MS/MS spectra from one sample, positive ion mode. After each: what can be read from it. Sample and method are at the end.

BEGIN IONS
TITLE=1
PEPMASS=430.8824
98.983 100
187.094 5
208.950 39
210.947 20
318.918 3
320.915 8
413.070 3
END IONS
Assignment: Likely inorganic or metal-containing ion. Retention time: 331 s.

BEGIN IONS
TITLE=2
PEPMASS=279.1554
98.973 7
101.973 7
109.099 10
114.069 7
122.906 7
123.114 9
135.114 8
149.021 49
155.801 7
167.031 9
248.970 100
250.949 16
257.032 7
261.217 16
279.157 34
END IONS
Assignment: Ion formula probably C14H24NaO4+. Retention time: 215 s.

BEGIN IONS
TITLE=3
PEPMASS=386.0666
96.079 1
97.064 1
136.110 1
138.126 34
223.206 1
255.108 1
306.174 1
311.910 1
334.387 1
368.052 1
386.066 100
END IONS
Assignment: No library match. Formula candidates: C17H17NNaO6S+ 0.11. Retention time: 263 s.

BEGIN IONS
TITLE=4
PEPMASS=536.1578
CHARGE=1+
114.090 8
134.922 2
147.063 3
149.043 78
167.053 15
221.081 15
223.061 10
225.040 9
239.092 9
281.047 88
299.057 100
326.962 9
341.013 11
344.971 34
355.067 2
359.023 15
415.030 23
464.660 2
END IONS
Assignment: Likely siloxane background ion. Retention time: 157 s.

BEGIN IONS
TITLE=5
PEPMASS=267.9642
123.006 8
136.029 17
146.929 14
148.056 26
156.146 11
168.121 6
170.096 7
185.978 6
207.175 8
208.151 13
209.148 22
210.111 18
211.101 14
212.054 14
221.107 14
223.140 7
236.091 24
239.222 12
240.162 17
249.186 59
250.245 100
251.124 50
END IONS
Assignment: Likely inorganic or metal-containing ion. This scan alone may not settle the call. Retention time: 470 s.

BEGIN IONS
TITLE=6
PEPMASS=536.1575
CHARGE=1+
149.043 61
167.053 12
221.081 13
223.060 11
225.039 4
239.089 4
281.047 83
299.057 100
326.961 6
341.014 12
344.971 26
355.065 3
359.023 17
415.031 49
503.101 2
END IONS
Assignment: Likely siloxane background ion. Retention time: 472 s.

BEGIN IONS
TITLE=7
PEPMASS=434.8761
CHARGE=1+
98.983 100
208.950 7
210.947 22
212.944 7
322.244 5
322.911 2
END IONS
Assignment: Likely inorganic or metal-containing ion. Retention time: 218 s.

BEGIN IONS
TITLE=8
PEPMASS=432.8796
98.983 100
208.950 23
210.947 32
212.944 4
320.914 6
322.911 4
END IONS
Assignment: Likely inorganic or metal-containing ion. Retention time: 373 s.

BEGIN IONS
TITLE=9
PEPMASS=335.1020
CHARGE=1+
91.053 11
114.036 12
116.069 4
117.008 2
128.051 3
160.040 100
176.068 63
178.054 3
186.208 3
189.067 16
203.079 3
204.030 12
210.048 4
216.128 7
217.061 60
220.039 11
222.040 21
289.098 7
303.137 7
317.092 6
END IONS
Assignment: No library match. Formula candidates: C16H16FN2O5+ 0.54. Top candidate: [M+H]+ of C16H15FN2O5. Retention time: 227 s.

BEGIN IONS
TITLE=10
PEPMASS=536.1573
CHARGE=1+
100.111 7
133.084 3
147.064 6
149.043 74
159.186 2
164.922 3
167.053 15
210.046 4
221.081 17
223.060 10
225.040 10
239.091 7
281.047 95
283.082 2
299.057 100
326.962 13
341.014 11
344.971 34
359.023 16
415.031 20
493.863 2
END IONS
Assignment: Likely siloxane background ion. Retention time: 222 s.

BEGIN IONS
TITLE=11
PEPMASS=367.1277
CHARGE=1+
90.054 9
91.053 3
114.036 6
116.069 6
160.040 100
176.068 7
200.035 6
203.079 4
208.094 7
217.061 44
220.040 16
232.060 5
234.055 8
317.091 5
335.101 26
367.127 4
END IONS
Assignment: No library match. Formula candidates: C12H23N4O7S+ 0.12. Mass differences fit CH4O to 335.101. Retention time: 225 s.

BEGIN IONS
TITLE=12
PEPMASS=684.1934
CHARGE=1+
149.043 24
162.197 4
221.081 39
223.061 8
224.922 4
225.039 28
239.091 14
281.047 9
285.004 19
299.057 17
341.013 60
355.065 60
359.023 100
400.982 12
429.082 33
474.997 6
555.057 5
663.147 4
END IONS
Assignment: Likely siloxane background ion. Retention time: 273 s.

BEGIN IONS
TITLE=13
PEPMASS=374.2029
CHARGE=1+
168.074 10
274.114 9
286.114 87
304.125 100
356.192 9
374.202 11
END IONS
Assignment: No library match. Formula candidates: C21H26F2N3O+ 0.89. Top candidate: [M+H]+ of C21H25F2N3O. Retention time: 291 s.

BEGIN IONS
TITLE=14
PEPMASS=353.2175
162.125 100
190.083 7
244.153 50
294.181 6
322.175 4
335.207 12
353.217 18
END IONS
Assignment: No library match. Formula candidates: C17H29N4O4+ 0.18. Mass differences fit H2O to 335.207. Retention time: 459 s.

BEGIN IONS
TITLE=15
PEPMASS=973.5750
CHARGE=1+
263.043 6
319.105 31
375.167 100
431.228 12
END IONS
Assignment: Ion formula probably C54H82N2NaO12+. This scan alone may not settle the call. Retention time: 171 s.

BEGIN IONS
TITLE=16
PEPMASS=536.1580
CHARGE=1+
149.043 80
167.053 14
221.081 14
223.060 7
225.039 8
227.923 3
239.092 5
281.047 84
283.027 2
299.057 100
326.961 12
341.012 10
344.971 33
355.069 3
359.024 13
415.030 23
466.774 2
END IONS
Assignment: Likely siloxane background ion. Retention time: 299 s.

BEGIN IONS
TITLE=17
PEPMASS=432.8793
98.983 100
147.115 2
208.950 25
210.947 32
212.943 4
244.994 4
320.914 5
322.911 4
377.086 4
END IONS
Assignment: Likely inorganic or metal-containing ion. Retention time: 443 s.

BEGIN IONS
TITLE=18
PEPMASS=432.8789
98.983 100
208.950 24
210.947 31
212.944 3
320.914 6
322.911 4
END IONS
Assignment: Likely inorganic or metal-containing ion. Retention time: 253 s.

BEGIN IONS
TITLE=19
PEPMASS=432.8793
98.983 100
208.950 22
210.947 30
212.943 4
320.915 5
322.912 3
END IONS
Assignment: Likely inorganic or metal-containing ion. Retention time: 312 s.

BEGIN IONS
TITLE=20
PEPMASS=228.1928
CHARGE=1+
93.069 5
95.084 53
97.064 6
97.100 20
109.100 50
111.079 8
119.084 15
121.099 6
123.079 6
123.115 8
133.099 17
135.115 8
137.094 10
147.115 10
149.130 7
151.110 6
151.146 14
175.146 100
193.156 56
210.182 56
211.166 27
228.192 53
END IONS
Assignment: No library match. No confident formula. Mass differences fit NH3 to 211.166, H2O to 210.182, H2O + NH3 to 193.156. Retention time: 414 s.

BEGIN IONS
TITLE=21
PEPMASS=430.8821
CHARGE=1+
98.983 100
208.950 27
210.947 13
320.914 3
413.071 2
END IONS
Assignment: Likely inorganic or metal-containing ion. Retention time: 465 s.

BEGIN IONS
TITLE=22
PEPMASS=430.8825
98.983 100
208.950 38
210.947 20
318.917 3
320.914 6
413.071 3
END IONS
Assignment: Likely inorganic or metal-containing ion. Retention time: 398 s.

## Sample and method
Sample origin: Homo sapiens
Acquired on: LTQ Orbitrap Velos
Run details: extract: MPLEx chloroform/methanol, organic phase (lipids); method: lipidomics LC-MS/MS, positive mode, C18 column, LTQ Orbitrap Velos; treatment: pandemic H1N1 influenza virus (Cal04); strain: Calu-3; time: 36 h; material: cultured lung cells, lipid extract
Project: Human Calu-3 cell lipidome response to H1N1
Tags: omics, lipidomics, H7N9
Accession: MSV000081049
